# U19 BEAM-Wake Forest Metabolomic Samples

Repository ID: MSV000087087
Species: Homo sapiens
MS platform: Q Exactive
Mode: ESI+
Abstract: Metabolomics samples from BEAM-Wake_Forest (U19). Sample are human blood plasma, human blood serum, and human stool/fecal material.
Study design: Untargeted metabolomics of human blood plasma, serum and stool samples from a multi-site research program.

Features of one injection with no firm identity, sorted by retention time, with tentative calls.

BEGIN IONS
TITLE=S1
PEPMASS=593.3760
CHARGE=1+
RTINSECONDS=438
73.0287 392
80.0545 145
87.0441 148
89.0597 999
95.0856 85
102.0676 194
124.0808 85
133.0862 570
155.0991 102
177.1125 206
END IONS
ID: Low-mass fragments fit 133.0862 C6H13O3+, 95.0856 C7H11+, 89.0597 C4H9O2+, 87.0441 C4H7O2+, 73.0287 C3H5O2+. Commonly read as 133.0862 (polyethylene glycol unit), 89.0597 (polyethylene glycol unit), though other structures fit.

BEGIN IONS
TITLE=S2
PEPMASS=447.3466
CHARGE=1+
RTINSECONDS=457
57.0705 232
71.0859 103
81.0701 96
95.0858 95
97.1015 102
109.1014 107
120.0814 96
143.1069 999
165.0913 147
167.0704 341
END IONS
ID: Best ion formula, uncertain: C28H47O4+.
Annotated peaks: 57.0705 = C4H9+; 71.0859 = C5H11+; 81.0701 = C6H9+; 95.0858 = C7H11+; 97.1015 = C7H13+; 109.1014 = C8H13+; 143.1069 = C8H15O2+; 165.0913 = C10H13O2+; 167.0704 = C9H11O3+

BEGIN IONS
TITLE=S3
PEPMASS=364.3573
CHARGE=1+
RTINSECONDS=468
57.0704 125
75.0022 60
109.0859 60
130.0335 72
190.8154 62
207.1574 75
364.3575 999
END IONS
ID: Best ion formula, uncertain: C24H46NO+. A better scan would help confirm this.

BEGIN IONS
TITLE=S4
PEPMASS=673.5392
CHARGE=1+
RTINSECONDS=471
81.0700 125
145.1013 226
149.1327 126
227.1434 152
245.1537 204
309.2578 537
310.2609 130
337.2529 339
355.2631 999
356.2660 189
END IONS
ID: C42H73O6+; most likely C42H72O6 as [M+H]+. No structure assigned. Class: Steroids and steroid derivatives.
Ranked candidates for C42H72O6 [M+H]+: 9% CCCCCCC(O)CCCCCCCCCCC(=O)OC1CCC2(C)C(CCC3C2CC(=O)C2(C)C(C(C)CCC(=O)O)CCC32)C1 (in silico); 3% CCCCCCCCC=CCCCCCCCC(=O)OC1CCC2(C)C(C1)CC(O)C1C2CC(O)C2(C)C(C(C)CCC(=O)O)CCC12; 88% not listed
Annotated peaks: 81.0700 = C6H9+; 145.1013 = C11H13+; 149.1327 = C11H17+; 227.1434 = C16H19O+; 245.1537 = C16H21O2+; 309.2578 = C23H33+; 337.2529 = C24H33O+; 355.2631 = C24H35O2+

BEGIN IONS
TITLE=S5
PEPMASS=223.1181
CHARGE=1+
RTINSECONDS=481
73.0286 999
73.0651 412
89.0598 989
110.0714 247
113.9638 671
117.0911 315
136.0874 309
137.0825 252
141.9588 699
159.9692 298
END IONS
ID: Low-mass fragments fit 137.0825 C6H9N4+, 136.0874 C7H10N3+, 117.0911 C6H13O2+, 110.0714 C5H8N3+, 89.0598 C4H9O2+, 73.0651 C4H9O+, 73.0286 C3H5O2+. Commonly read as 110.0714 (histidine immonium), 89.0598 (polyethylene glycol unit), though other structures fit.

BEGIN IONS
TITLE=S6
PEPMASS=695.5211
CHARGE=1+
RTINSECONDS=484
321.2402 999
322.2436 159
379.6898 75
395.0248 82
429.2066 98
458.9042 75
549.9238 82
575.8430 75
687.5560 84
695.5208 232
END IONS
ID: C42H72NaO6+; most likely C42H72O6 as [M+Na]+. No structure assigned. This ion alone may not settle the call.
Annotated peaks: 321.2402 = C18H34NaO3+; 695.5208 = C42H72NaO6+ precursor

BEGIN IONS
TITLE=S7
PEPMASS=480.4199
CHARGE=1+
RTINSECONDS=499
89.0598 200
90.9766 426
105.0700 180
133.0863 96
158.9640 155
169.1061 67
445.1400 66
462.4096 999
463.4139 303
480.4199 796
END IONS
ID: Precursor loses H2O to 462.4096. Low-mass fragments fit 133.0863 C6H13O3+, 105.0700 C8H9+, 89.0598 C4H9O2+. Commonly read as 89.0598 (polyethylene glycol unit), though other structures fit.

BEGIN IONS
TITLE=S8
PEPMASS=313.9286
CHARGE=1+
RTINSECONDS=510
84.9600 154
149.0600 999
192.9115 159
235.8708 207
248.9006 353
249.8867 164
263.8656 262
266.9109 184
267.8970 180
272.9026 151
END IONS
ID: Likely inorganic or metal-containing ion.
